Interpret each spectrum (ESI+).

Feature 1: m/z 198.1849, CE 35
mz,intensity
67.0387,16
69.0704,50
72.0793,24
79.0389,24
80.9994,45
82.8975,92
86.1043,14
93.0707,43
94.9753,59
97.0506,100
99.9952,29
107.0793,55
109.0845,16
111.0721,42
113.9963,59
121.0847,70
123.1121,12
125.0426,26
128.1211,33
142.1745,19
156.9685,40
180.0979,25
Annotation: Best ion formula, uncertain: C12H24NO+. Some main peaks are unassigned, so the spectrum may be mixed. RT 65.2 min.

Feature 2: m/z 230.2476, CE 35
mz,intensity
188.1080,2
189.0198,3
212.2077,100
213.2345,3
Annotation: Best ion formula, uncertain: C14H32NO+. Some main peaks are unassigned, so the spectrum may be mixed. RT 65.3 min.

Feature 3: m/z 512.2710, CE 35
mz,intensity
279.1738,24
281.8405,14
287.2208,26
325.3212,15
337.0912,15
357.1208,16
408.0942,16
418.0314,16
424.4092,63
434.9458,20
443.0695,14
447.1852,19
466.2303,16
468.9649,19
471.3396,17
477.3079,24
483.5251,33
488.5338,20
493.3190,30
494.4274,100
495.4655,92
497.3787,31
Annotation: Precursor loses C2H6O to 466.2303. RT 65.5 min.

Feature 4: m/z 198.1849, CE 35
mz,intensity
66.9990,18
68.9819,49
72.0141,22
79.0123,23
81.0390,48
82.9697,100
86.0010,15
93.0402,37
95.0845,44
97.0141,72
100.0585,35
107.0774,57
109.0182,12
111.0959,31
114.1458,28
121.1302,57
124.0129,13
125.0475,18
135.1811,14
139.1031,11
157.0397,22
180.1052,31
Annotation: Best ion formula, uncertain: C12H24NO+. Some main peaks are unassigned, so the spectrum may be mixed. RT 65.6 min.

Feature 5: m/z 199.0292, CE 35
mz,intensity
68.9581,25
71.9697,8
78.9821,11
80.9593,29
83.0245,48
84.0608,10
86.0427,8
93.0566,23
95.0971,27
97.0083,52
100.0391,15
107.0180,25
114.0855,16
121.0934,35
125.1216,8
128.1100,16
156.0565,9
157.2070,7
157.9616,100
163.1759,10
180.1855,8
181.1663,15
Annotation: Small ions: 83.0245 C3H3N2O+. RT 66.0 min.

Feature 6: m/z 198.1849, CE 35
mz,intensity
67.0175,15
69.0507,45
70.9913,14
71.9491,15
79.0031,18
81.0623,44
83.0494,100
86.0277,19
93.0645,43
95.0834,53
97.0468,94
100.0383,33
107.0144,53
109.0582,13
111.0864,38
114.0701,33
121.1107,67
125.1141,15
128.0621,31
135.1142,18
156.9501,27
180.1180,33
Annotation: Best ion formula, uncertain: C12H24NO+. Some main peaks are unassigned, so the spectrum may be mixed. RT 66.0 min.

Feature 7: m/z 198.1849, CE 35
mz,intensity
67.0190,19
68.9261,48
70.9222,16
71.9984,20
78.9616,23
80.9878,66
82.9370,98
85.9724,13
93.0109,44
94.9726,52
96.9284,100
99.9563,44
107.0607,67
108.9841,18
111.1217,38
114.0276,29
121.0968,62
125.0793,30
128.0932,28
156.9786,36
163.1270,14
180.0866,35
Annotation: Best ion formula, uncertain: C12H24NO+. Some main peaks are unassigned, so the spectrum may be mixed. RT 66.1 min.

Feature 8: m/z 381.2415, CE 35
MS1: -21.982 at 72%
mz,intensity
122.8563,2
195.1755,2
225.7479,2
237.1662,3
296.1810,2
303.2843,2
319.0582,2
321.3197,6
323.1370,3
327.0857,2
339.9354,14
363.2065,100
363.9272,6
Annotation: Unassigned. RT 66.4 min.

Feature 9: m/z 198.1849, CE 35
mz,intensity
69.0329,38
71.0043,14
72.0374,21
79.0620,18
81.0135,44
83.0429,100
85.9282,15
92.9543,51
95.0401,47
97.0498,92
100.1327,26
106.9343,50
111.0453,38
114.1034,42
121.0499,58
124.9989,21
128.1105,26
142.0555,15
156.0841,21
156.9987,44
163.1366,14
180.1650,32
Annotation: Best ion formula, uncertain: C12H24NO+. Some main peaks are unassigned, so the spectrum may be mixed. The spectrum may be mixed. RT 66.4 min.

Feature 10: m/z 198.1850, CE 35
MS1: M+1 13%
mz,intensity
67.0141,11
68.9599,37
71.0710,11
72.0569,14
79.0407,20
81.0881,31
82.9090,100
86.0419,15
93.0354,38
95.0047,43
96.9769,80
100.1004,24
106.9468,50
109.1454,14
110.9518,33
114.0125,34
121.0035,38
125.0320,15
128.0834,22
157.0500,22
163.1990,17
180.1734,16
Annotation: Best ion formula, uncertain: C12H24NO+. Some main peaks are unassigned, so the spectrum may be mixed. RT 66.5 min.

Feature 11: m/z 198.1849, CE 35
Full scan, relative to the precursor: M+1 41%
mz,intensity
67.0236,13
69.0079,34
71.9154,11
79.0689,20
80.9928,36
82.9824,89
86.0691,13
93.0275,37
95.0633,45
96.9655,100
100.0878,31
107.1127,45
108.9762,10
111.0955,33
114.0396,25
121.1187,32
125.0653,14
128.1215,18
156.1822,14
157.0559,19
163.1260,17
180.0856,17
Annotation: Not annotated. RT 66.9 min.

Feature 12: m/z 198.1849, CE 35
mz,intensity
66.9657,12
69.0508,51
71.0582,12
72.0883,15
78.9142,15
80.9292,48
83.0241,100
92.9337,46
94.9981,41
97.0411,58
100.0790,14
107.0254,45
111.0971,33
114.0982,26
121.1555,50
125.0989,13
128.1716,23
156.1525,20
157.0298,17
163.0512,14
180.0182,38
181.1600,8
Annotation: Best ion formula, uncertain: C12H24NO+. Some main peaks are unassigned, so the spectrum may be mixed. RT 66.9 min.

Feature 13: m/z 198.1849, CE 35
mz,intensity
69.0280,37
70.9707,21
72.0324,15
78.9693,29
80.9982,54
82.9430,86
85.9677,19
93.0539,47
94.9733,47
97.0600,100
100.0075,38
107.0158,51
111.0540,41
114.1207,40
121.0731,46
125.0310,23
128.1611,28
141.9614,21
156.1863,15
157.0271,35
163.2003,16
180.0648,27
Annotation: Best ion formula, uncertain: C12H24NO+. Some main peaks are unassigned, so the spectrum may be mixed. RT 67.3 min.

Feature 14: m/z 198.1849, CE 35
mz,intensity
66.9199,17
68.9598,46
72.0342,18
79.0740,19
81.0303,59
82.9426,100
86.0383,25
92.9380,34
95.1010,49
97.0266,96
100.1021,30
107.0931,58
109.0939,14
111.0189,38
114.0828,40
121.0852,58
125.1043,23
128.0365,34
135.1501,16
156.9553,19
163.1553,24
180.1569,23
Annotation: Best ion formula, uncertain: C12H24NO+. Some main peaks are unassigned, so the spectrum may be mixed. RT 67.4 min.

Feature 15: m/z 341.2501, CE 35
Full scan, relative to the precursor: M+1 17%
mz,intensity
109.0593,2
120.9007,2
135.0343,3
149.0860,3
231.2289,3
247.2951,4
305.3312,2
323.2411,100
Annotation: Formula candidates: C20H37O2S+ (score 0.11, explains 31%). RT 67.5 min.

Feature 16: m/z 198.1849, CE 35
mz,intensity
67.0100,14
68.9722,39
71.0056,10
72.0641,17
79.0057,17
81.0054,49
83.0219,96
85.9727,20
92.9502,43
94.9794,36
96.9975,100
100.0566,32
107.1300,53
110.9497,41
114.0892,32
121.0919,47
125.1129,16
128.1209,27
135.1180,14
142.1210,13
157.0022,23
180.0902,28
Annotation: Best ion formula, uncertain: C12H24NO+. Some main peaks are unassigned, so the spectrum may be mixed. RT 67.8 min.

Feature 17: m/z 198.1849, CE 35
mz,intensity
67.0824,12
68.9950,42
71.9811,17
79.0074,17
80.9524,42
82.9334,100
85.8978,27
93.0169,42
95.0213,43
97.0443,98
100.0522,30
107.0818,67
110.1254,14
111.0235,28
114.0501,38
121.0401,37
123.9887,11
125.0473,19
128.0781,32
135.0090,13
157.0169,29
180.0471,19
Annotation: Best ion formula, uncertain: C12H24NO+. Some main peaks are unassigned, so the spectrum may be mixed. The spectrum may be mixed. RT 68.2 min.

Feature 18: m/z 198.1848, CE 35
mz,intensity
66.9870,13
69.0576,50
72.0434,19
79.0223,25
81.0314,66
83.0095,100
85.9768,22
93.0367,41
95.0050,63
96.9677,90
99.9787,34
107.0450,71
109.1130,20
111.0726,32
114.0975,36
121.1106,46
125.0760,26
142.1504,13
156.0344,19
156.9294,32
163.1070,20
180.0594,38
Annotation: Not annotated. RT 68.3 min.

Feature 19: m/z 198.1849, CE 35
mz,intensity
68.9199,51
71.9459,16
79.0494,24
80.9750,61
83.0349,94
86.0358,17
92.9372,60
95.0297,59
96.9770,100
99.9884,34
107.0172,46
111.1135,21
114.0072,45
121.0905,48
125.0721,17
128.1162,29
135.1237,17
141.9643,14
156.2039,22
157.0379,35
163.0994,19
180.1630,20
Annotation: Best ion formula, uncertain: C12H24NO+. Some main peaks are unassigned, so the spectrum may be mixed. The spectrum may be mixed. RT 68.7 min.

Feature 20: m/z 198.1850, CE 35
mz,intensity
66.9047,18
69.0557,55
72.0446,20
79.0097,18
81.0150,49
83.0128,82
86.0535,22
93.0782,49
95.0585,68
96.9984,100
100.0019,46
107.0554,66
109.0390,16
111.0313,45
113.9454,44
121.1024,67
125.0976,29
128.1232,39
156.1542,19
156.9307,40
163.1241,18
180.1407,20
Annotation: Small ions: 72.0446 C3H6NO+. RT 68.7 min.

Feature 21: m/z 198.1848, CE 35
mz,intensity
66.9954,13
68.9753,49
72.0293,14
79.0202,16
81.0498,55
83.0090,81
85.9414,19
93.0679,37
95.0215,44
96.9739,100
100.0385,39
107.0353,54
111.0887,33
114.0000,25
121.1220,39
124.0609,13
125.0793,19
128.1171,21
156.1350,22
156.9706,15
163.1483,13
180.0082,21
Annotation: Best ion formula, uncertain: C12H24NO+. Some main peaks are unassigned, so the spectrum may be mixed. The spectrum may be mixed. RT 69.1 min.

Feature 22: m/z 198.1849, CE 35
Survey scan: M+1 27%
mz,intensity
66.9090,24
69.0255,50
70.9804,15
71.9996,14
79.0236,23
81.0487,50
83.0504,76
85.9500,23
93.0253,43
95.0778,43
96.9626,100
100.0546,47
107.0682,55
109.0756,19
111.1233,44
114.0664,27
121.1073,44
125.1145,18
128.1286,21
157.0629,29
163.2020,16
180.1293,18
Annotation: Best ion formula, uncertain: C12H24NO+. Some main peaks are unassigned, so the spectrum may be mixed. RT 69.6 min.

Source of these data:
Acquired on: LTQ-FT (Thermo Fisher Scientific)
Run details: blank injection
Title: LC-MS analysis of parsley
